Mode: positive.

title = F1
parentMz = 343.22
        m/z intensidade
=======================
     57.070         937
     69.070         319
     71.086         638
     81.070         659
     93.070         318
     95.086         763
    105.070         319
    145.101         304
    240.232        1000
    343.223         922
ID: Low-mass fragments fit 145.101 C11H13+, 105.070 C8H9+, 95.086 C7H11+, 93.070 C7H9+, 81.070 C6H9+, 71.086 C5H11+, 69.070 C5H9+, 57.070 C4H9+. No formula scored well. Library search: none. RT 407 s.

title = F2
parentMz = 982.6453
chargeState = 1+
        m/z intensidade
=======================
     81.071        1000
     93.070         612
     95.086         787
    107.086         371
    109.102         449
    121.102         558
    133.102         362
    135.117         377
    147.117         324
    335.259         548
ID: Low-mass fragments fit 147.117 C11H15+, 109.102 C8H13+, 95.086 C7H11+, 93.070 C7H9+, 81.071 C6H9+. No formula scored well. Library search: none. RT 508 s.

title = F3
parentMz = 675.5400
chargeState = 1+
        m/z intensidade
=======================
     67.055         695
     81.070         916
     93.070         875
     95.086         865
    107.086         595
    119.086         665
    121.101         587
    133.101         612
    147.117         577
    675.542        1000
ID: Low-mass fragments fit 147.117 C11H15+, 119.086 C9H11+, 107.086 C8H11+, 95.086 C7H11+, 93.070 C7H9+, 81.070 C6H9+. No formula scored well. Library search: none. RT 502 s.

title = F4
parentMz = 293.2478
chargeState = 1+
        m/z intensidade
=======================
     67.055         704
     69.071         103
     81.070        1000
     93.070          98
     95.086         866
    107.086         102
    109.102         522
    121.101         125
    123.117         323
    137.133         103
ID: Low-mass fragments fit 137.133 C10H17+, 123.117 C9H15+, 109.102 C8H13+, 107.086 C8H11+, 95.086 C7H11+, 93.070 C7H9+, 81.070 C6H9+. No formula scored well. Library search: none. RT 466 s.

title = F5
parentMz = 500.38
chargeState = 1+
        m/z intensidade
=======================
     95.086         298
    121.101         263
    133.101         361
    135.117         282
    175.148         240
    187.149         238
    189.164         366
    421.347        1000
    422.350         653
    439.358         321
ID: Low-mass fragments fit 95.086 C7H11+. No formula scored well. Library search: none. RT 497 s.

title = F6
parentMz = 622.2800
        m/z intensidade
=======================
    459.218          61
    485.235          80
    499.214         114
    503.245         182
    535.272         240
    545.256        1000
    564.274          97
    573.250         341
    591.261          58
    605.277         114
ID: No formula scored well. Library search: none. RT 471 s.

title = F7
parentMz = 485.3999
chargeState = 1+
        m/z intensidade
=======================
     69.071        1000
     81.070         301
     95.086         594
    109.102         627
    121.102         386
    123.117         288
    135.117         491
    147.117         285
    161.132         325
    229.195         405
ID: Low-mass fragments fit 161.132 C12H17+, 147.117 C11H15+, 123.117 C9H15+, 109.102 C8H13+, 95.086 C7H11+, 81.070 C6H9+. No formula scored well. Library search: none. RT 463 s.

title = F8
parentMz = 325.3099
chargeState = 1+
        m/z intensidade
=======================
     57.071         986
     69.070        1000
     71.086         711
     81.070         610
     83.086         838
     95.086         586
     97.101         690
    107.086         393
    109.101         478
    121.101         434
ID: Low-mass fragments fit 109.101 C8H13+, 107.086 C8H11+, 97.101 C7H13+, 95.086 C7H11+, 83.086 C6H11+, 81.070 C6H9+, 71.086 C5H11+, 69.070 C5H9+. No formula scored well. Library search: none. RT 439 s.

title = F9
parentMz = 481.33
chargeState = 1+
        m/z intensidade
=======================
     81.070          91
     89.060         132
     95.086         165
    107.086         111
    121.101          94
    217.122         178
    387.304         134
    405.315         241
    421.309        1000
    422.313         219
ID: Low-mass fragments fit 107.086 C8H11+, 95.086 C7H11+, 89.060 C4H9O2+, 81.070 C6H9+. No formula scored well. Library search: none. RT 459 s.

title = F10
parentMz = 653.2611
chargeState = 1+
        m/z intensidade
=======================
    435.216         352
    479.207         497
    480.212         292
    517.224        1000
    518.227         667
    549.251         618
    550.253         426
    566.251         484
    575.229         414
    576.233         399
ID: No formula scored well. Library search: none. RT 425 s.

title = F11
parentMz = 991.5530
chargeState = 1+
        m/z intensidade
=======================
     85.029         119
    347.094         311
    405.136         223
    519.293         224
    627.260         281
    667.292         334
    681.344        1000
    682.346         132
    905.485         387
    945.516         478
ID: Low-mass fragments fit 85.029 C4H5O2+. No formula scored well. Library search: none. RT 449 s.

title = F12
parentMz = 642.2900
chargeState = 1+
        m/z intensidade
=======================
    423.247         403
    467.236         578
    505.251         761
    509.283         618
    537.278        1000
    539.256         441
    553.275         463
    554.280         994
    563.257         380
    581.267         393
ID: No formula scored well. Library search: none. RT 471 s.

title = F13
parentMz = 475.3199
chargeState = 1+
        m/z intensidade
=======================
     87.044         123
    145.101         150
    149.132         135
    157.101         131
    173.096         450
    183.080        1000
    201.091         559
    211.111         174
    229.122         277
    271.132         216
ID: Low-mass fragments fit 157.101 C12H13+, 149.132 C11H17+, 145.101 C11H13+, 87.044 C4H7O2+. No formula scored well. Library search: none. RT 484 s.

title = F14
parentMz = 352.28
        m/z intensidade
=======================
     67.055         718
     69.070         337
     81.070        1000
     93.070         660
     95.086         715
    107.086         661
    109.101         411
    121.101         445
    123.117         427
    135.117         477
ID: Low-mass fragments fit 123.117 C9H15+, 109.101 C8H13+, 107.086 C8H11+, 95.086 C7H11+, 93.070 C7H9+, 81.070 C6H9+, 69.070 C5H9+, 67.055 C5H7+. No formula scored well. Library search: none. RT 389 s.

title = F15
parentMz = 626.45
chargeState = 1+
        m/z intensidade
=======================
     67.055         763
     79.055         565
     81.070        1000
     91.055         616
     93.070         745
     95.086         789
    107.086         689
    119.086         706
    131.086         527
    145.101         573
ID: Tentative composition C39H61O6+. The selected precursor is its M+1 isotope peak. RT 463 s.

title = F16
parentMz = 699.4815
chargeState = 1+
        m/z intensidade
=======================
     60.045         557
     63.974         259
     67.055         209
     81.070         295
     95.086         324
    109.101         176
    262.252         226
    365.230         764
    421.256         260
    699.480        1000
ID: Low-mass fragments fit 109.101 C8H13+, 95.086 C7H11+, 81.070 C6H9+, 67.055 C5H7+, 60.045 C2H6NO+. No formula scored well. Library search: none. RT 468 s.

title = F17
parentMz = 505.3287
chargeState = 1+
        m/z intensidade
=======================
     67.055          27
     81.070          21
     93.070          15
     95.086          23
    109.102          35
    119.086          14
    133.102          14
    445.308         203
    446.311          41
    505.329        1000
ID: Low-mass fragments fit 119.086 C9H11+, 109.102 C8H13+, 95.086 C7H11+, 93.070 C7H9+, 81.070 C6H9+, 67.055 C5H7+. No formula scored well. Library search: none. RT 445 s.

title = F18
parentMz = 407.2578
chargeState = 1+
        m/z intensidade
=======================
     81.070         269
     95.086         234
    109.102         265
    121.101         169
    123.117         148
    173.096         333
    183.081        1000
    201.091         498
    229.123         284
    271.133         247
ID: Low-mass fragments fit 123.117 C9H15+, 109.102 C8H13+, 95.086 C7H11+, 81.070 C6H9+. No formula scored well. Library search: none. RT 447 s.

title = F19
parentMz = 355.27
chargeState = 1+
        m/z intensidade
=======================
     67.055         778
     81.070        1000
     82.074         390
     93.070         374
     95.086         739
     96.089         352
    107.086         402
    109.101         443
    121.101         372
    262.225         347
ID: Low-mass fragments fit 109.101 C8H13+, 107.086 C8H11+, 95.086 C7H11+, 93.070 C7H9+, 81.070 C6H9+, 67.055 C5H7+. No formula scored well. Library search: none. RT 386 s.

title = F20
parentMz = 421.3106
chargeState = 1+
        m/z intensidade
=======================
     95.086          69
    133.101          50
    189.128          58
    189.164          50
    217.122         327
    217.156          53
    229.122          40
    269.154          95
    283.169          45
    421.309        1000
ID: Low-mass fragments fit 95.086 C7H11+. No formula scored well. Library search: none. RT 451 s.

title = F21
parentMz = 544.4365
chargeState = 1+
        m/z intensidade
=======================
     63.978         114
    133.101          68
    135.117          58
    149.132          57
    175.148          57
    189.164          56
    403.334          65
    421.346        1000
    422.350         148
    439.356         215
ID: Low-mass fragments fit 149.132 C11H17+. No formula scored well. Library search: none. RT 497 s.

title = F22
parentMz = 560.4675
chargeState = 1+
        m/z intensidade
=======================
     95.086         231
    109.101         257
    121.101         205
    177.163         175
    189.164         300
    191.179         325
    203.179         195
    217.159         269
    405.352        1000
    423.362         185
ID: Low-mass fragments fit 109.101 C8H13+, 95.086 C7H11+. No formula scored well. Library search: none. RT 549 s.

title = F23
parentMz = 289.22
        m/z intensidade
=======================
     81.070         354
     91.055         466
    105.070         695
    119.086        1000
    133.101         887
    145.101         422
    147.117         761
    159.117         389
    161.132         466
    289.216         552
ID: Low-mass fragments fit 81.070 C6H9+. No formula scored well. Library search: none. RT 384 s.

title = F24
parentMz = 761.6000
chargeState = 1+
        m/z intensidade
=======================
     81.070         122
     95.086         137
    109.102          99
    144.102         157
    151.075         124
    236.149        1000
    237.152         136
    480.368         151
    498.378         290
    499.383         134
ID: Low-mass fragments fit 144.102 C7H14NO2+, 109.102 C8H13+, 95.086 C7H11+, 81.070 C6H9+. No formula scored well. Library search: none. RT 529 s.

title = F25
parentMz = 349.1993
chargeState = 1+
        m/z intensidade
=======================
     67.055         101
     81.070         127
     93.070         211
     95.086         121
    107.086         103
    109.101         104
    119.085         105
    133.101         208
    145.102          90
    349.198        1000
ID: Low-mass fragments fit 145.102 C11H13+, 119.085 C9H11+, 109.101 C8H13+, 107.086 C8H11+, 95.086 C7H11+, 93.070 C7H9+, 81.070 C6H9+. No formula scored well. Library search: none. RT 393 s.

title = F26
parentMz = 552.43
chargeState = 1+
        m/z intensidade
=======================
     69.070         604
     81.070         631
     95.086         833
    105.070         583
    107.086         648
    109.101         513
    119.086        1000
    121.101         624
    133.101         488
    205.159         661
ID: Low-mass fragments fit 119.086 C9H11+, 109.101 C8H13+, 107.086 C8H11+, 105.070 C8H9+, 95.086 C7H11+, 81.070 C6H9+, 69.070 C5H9+. No formula scored well. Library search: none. RT 439 s.

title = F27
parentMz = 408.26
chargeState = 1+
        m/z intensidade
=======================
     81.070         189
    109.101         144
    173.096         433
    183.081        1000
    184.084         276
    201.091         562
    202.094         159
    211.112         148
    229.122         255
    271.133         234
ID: Low-mass fragments fit 109.101 C8H13+, 81.070 C6H9+. No formula scored well. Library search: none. RT 445 s.

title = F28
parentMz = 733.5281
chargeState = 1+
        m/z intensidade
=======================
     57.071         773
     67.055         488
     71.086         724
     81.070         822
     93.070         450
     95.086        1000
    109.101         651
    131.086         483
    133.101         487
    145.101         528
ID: Low-mass fragments fit 145.101 C11H13+, 131.086 C10H11+, 109.101 C8H13+, 95.086 C7H11+, 93.070 C7H9+, 81.070 C6H9+, 71.086 C5H11+, 67.055 C5H7+. No formula scored well. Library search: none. RT 490 s.

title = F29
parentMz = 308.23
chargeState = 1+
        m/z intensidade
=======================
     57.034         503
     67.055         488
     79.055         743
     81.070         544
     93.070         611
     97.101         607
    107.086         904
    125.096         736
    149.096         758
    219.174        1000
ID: Ion formula C19H31O3+; adduct and structure open. The selected precursor is its M+1 isotope peak. RT 388 s.

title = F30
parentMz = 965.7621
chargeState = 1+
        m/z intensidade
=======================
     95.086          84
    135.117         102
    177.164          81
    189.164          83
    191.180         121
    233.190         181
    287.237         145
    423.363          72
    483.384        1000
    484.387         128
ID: Possibly a dimer of the ion at 483.384. Low-mass fragments fit 95.086 C7H11+. No formula scored well. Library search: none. RT 524 s.

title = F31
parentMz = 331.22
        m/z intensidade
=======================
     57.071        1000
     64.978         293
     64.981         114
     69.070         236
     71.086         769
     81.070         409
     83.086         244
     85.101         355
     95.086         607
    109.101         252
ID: Low-mass fragments fit 109.101 C8H13+, 95.086 C7H11+, 85.101 C6H13+, 83.086 C6H11+, 81.070 C6H9+, 71.086 C5H11+, 69.070 C5H9+. No formula scored well. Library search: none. RT 382 s.

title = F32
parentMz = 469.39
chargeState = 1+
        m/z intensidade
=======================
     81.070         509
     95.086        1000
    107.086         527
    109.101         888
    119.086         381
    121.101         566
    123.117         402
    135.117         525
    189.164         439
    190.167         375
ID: Low-mass fragments fit 123.117 C9H15+, 119.086 C9H11+, 109.101 C8H13+, 107.086 C8H11+, 95.086 C7H11+, 81.070 C6H9+. No formula scored well. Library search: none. RT 538 s.

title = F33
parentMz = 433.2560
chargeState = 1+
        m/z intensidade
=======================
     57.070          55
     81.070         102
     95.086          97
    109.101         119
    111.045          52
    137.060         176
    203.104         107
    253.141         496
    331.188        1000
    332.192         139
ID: Low-mass fragments fit 137.060 C8H9O2+, 111.045 C6H7O2+, 109.101 C8H13+, 95.086 C7H11+, 81.070 C6H9+, 57.070 C4H9+. No formula scored well. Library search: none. RT 418 s.

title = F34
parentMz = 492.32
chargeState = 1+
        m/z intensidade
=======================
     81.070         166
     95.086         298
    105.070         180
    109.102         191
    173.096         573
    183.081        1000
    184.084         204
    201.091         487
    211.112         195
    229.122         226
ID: Low-mass fragments fit 109.102 C8H13+, 105.070 C8H9+, 95.086 C7H11+, 81.070 C6H9+. No formula scored well. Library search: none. RT 420 s.

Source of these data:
Organism or sample type: Euphorbiaceae
MS platform: Q-Exactive Plus
Preparation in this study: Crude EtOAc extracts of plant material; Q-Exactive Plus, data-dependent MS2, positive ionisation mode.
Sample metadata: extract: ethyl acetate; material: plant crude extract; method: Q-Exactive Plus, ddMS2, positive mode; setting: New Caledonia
Data set: New Caledonian Euphorbiaceae part1
